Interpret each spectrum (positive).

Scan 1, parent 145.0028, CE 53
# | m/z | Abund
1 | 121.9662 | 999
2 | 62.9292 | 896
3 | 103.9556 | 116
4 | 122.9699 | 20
Reads as inorganic or metal-containing ion. (p = 0.80) The spectrum may be mixed. Retention 31.7 min.

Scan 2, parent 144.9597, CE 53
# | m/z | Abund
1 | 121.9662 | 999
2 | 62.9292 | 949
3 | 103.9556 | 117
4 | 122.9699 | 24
Reads as inorganic or metal-containing ion. (p = 0.80) The spectrum may be mixed. Retention 31.7 min.

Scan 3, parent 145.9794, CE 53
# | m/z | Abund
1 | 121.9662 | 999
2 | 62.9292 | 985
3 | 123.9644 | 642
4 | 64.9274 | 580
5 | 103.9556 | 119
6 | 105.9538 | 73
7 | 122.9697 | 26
Reads as inorganic or metal-containing ion. (p = 0.80) The spectrum may be mixed. Retention 31.7 min.

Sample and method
Instrument: Thermo Q Exactive Orbitrap
Study design: Ovarian cancer cell lines OVCAR-5 and CaOV3 and their carboplatin-resistant derivatives were compared by untargeted metabolomics to find features of chemoresistance. Media-only controls, extraction blanks and pooled QCs were also run.
Run type: pooled QC
Method: MS/MS positive mode
Sample: chromatography: HILIC; SeQuant ZIC-pHILIC (150 x 4.2 mm, 5 um); material: Cultured cells
Study: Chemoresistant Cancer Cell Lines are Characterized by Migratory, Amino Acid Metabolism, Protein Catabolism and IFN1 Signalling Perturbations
